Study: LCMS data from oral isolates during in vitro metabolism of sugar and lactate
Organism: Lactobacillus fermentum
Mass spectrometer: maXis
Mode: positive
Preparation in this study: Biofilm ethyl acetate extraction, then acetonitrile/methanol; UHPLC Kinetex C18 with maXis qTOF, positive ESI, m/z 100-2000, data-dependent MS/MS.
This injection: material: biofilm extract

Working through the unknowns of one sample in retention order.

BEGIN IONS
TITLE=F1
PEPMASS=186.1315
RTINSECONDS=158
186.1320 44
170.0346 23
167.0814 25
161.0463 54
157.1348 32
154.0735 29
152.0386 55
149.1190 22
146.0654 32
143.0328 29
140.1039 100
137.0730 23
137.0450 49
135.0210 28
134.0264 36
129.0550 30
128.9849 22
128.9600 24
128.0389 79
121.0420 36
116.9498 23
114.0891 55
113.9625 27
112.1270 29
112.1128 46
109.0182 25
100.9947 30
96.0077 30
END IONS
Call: Fragments with one fitting formula: 112.1128 C7H14N+.

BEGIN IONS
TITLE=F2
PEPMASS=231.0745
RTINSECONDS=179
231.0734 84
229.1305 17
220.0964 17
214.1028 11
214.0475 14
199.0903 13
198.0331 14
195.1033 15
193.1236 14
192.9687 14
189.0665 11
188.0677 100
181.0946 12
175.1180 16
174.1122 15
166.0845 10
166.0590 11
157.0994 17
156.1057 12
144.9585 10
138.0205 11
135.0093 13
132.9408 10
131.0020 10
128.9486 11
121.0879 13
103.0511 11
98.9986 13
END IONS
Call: The ion is C10H12N2NaO3+. This ion alone may not settle the call.

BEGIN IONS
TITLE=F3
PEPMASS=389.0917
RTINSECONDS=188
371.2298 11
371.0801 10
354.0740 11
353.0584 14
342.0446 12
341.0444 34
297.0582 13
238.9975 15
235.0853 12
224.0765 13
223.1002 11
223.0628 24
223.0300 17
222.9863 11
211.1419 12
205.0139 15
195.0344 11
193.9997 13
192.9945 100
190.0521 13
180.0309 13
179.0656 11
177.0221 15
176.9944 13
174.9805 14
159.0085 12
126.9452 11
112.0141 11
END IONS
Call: Losses from the precursor: H2O to 371.0801. Candidate ion formulas, none certain: C17H17N4O5S+, score 0.15.

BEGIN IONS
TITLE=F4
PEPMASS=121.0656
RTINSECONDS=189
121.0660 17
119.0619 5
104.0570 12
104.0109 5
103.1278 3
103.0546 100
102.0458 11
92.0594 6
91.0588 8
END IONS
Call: Losses from the precursor: H2O to 103.0546. Candidate ion formulas, none certain: C8H9O+, score 0.88. The first would be C8H8O as [M+H]+.

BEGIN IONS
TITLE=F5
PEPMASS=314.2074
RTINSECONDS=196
314.2065 79 C15H28N3O4+ (precursor)
295.0381 10
293.1250 17
291.1222 19
285.1059 13
275.1118 11
273.1193 10
249.0832 9
239.0474 17
235.0915 9
232.1136 8
202.1273 17
201.1229 100 C9H17N2O3+
198.1283 14
197.1279 57 C10H17N2O2+
191.0907 11
179.0657 9
175.0222 9
169.1336 41 C9H17N2O+
165.1371 8 C10H17N2+
162.0289 19
155.1174 84 C8H15N2O+
149.0655 9
146.0642 9
141.1478 10
131.0005 17
112.1107 21 C7H14N+
98.0956 9 C6H12N+
END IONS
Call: C15H28N3O4+; most likely C15H27N3O4 as [M+H]+. No structure assigned. (p = 0.76)

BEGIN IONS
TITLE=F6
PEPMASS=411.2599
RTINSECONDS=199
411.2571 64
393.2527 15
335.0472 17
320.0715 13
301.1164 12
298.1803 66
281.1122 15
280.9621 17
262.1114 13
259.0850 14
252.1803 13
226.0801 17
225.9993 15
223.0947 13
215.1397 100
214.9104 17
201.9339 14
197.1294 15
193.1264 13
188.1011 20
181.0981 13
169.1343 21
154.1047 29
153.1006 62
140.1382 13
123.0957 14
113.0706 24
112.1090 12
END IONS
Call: Candidate ion formulas, none certain: C20H35N4O5+, score 0.10.

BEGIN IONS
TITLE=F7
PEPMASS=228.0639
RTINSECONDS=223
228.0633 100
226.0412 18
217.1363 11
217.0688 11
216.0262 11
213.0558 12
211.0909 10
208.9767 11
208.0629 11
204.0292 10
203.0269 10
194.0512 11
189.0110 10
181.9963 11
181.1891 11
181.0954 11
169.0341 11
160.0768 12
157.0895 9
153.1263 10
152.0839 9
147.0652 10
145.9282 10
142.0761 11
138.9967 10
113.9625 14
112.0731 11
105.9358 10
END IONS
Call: The ion is C11H11NNaO3+. This ion alone may not settle the call. Much of the strong signal is not assigned to this ion.

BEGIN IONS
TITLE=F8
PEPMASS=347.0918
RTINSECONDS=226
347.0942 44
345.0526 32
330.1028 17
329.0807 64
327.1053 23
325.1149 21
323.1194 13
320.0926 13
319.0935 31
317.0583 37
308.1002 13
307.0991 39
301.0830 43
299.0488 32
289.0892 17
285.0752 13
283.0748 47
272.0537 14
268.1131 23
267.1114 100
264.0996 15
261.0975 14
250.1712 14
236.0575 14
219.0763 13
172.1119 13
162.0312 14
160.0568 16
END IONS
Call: Ion formula probably C21H15O5+. This scan alone may not settle the call. Much of the strong signal is not assigned to this ion.

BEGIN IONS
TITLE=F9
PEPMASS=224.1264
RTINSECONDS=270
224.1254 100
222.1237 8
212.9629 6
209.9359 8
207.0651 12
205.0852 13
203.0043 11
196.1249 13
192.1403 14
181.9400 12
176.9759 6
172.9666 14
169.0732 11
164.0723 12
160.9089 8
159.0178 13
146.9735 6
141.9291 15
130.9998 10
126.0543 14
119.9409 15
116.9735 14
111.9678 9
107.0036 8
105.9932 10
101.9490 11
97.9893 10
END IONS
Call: Ion formula probably C10H19NNaO3+. This ion alone may not settle the call. Much of the strong signal is not assigned to this ion.

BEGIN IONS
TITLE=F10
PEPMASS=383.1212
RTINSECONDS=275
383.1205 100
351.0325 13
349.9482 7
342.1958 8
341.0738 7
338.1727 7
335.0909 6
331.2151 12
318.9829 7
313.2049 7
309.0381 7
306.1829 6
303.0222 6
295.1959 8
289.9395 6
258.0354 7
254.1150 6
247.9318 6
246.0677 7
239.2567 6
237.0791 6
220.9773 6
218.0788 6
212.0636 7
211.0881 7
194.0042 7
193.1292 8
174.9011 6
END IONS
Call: Ion formula probably C18H20N2NaO6+. This ion alone may not settle the call.

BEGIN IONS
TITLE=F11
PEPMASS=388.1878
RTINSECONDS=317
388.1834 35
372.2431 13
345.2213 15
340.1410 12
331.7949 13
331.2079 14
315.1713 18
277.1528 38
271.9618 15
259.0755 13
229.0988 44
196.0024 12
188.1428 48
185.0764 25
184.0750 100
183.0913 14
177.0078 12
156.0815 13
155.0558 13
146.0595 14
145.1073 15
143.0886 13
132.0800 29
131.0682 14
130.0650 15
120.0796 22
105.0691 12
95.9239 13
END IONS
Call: Unassigned.

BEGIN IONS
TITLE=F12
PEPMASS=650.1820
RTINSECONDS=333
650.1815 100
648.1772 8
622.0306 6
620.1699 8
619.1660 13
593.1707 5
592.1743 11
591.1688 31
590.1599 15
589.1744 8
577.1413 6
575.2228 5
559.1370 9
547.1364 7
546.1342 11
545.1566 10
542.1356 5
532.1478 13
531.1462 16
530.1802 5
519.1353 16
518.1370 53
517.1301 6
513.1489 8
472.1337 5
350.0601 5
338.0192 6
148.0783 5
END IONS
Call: Losses from the precursor: CH2O to 620.1699, C2H4O2 to 590.1599, C5H8O4 to 518.1370.

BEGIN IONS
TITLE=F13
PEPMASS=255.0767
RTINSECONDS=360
255.0747 51 C14H11N2O3+ (precursor)
253.1896 9
242.0942 9
238.0677 9
237.0656 73 C14H9N2O2+ loss of H2O
235.2043 11
228.0851 14
227.1238 10
227.0830 56 C13H11N2O2+ loss of CO
219.1470 11
210.0746 26
209.0719 55 C13H9N2O+ loss of CH2O2
194.9757 9
191.0771 9
183.0451 10 C12H7O2+ loss of C2H4N2O
182.0760 20
181.0770 100 C12H9N2+ loss of C2H2O3
164.0470 8
155.0716 13
154.0652 34 C11H8N+
153.0599 14
148.0662 9
146.0919 10
139.8834 10
134.0861 10
130.0631 9 C9H8N+
128.0464 11
116.0198 14
END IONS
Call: C14H11N2O3+; most likely C14H10N2O3 as [M+H]+. No structure assigned. (p = 0.83)

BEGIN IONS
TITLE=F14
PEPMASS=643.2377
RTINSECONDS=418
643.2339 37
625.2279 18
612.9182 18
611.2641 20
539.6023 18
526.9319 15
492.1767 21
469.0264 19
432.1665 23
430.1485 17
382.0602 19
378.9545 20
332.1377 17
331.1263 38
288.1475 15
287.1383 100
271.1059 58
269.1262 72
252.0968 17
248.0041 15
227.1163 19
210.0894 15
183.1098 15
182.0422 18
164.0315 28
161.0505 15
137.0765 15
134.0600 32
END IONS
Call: Losses from the precursor: H2O to 625.2279. Candidate ion formulas, none certain: C28H39N2O15+, score 0.13.

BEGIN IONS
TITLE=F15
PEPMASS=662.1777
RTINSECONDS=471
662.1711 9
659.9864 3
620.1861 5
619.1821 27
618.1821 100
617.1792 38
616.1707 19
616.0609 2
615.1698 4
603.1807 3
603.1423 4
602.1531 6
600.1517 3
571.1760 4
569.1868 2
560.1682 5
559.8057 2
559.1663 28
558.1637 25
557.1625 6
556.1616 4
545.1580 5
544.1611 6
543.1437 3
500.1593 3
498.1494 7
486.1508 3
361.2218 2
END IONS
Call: Losses from the precursor: CO2 to 618.1821, CH2O2 to 616.1707.

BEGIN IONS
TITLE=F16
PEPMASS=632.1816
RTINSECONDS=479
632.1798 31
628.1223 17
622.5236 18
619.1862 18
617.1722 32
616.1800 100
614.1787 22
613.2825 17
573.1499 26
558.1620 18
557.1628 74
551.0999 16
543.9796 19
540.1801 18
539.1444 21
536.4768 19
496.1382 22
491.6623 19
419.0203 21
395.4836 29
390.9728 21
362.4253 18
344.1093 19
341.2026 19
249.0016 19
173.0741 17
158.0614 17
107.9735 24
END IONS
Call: Candidate ion formulas, none certain: C26H34NO17+, score 0.15.

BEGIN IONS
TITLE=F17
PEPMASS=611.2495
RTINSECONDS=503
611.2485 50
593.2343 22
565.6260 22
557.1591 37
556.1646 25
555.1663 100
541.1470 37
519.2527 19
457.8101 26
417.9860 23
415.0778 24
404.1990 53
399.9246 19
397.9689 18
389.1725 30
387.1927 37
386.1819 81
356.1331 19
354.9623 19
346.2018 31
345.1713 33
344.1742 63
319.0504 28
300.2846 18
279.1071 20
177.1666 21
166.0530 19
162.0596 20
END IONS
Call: Losses from the precursor: H2O to 593.2343.

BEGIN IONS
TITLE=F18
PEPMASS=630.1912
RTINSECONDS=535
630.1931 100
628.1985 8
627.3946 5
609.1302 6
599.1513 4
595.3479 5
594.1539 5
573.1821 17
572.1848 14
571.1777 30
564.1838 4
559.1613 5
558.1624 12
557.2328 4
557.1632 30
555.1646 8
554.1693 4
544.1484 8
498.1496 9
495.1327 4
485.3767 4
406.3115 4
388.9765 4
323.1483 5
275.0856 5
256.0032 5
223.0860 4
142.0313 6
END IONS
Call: Losses from the precursor: C5H8O4 to 498.1496.

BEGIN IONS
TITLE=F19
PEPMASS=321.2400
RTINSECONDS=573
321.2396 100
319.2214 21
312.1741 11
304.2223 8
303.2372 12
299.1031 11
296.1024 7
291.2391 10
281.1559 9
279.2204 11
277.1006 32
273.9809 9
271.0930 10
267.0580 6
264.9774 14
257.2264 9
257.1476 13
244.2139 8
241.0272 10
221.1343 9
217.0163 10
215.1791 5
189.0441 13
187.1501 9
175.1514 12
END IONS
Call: Ion formula probably C20H33O3+. This scan alone may not settle the call. Much of the strong signal is not assigned to this ion.
